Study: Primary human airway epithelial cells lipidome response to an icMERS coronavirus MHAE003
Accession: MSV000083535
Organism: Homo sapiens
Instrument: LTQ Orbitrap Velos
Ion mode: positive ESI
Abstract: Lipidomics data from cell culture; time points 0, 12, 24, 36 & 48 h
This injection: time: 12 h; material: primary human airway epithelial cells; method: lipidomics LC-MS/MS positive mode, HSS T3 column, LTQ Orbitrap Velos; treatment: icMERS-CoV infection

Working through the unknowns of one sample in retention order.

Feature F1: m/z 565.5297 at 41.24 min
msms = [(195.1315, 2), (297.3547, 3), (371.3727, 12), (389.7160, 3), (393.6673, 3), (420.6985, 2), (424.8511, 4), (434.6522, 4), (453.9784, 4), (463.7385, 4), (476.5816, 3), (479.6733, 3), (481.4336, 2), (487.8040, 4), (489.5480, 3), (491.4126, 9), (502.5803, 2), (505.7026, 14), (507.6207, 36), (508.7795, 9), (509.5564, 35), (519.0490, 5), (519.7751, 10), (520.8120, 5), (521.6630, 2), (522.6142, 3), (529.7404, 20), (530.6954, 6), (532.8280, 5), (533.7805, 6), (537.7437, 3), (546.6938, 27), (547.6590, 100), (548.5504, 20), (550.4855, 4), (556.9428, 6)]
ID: Likely inorganic or metal-containing ion. Estimated probability 0.65.

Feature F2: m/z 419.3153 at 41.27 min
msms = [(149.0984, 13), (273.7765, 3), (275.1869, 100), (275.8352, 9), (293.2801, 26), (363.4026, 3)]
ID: Ion formula C26H43O4+; adduct and structure open. This scan alone may not settle the call. Some main peaks are unassigned, so the spectrum may be mixed.

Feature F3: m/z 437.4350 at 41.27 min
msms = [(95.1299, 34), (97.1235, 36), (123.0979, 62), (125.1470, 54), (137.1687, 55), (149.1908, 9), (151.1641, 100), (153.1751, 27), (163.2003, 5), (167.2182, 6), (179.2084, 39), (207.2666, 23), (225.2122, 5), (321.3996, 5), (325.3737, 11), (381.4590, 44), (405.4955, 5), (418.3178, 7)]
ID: Ion formula C29H57O2+; adduct and structure open. This scan alone may not settle the call. Some main peaks are unassigned, so the spectrum may be mixed.

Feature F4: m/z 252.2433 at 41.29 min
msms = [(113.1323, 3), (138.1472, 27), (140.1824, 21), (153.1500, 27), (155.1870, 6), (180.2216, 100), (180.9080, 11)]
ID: Ion formula C15H30N3+; adduct and structure open. This scan alone may not settle the call. Some main peaks are unassigned, so the spectrum may be mixed.

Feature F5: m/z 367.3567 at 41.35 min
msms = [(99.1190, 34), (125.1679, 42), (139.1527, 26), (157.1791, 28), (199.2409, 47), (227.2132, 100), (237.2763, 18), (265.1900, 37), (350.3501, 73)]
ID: Best ion formula, uncertain: C24H47O2+. Some main peaks are unassigned, so the spectrum may be mixed.

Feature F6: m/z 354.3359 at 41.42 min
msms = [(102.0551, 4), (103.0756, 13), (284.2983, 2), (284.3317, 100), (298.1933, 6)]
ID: Likely formula C22H43NO2 ([M+H]+, ion C22H44NO2+). Estimated probability 0.73.
Annotated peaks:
- 284.3317 C19H42N+ loss of C3H2O2
- 103.0756 C5H11O2+

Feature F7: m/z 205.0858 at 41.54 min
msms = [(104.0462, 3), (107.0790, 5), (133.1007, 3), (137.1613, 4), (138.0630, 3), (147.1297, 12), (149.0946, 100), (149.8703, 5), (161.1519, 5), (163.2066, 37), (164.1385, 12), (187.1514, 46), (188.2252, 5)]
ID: Best ion formula, uncertain: C12H13O3+. This scan alone may not settle the call. Some main peaks are unassigned, so the spectrum may be mixed.

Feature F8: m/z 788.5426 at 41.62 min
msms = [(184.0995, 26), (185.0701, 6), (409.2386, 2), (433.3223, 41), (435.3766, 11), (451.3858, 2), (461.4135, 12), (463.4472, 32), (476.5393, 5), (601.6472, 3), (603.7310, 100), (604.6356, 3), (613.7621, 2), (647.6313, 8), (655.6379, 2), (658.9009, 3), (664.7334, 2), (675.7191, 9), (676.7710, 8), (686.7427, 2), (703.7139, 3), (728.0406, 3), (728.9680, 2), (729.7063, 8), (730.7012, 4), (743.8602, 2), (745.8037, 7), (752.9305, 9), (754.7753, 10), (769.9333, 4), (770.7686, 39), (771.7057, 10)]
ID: Best ion formula, uncertain: C42H79NO10P+.

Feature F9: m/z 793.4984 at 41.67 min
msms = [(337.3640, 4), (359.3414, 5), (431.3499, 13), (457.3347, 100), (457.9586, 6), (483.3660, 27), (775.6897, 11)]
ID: Ion formula C42H75NaO10P+; adduct and structure open. Another ion of the same compound would help confirm this.

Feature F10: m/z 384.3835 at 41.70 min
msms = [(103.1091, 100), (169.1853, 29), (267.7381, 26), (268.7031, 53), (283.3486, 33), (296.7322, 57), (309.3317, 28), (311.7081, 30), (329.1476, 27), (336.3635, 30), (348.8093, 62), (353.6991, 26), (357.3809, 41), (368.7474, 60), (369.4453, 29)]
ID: Ion formula C24H50NO2+; adduct and structure open. Some main peaks are unassigned, so the spectrum may be mixed.

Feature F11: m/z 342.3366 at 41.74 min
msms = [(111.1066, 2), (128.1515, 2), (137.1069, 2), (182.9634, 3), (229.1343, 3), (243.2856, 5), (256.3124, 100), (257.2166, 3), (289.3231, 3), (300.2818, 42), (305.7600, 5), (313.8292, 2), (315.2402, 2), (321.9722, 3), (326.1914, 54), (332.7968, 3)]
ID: Best ion formula, uncertain: C21H44NO2+. This scan alone may not settle the call.

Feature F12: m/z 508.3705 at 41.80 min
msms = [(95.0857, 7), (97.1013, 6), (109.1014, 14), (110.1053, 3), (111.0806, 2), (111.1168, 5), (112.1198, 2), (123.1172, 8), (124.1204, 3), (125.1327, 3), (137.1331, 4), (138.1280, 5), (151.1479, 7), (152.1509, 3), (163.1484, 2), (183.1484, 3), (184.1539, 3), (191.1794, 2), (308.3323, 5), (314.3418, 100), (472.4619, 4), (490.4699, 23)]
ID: Small ions: 151.1479 C11H19+, 123.1172 C9H15+, 109.1014 C8H13+, 97.1013 C7H13+, 95.0857 C7H11+.

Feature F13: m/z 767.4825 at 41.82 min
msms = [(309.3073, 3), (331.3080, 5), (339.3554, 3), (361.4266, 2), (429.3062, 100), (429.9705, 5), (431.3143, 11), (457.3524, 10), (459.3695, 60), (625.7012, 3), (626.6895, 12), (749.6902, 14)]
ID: Ion formula C40H73NaO10P+; adduct and structure open. This scan alone may not settle the call.

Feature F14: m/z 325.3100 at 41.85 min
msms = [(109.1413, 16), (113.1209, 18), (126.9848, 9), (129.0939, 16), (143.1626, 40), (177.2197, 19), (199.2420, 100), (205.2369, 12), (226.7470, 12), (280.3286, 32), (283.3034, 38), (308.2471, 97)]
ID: Ion formula C21H41O2+; adduct and structure open. This scan alone may not settle the call. Some main peaks are unassigned, so the spectrum may be mixed.

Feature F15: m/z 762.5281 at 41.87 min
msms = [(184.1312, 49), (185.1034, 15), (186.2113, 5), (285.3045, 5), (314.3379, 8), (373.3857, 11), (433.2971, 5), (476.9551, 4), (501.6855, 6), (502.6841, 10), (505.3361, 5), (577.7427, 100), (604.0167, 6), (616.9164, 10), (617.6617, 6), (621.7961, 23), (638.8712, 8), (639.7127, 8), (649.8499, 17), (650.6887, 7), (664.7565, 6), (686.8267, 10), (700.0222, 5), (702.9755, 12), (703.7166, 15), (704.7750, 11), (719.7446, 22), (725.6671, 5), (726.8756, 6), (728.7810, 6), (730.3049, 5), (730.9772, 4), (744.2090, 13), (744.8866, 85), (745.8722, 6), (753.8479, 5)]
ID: Best ion formula, uncertain: C40H77NO10P+. This scan alone may not settle the call. Some main peaks are unassigned, so the spectrum may be mixed.

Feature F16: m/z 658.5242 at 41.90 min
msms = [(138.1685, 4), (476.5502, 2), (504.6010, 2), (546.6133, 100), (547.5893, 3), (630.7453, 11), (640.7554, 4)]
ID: Likely inorganic or metal-containing ion. This scan alone may not settle the call. Estimated probability 0.78.
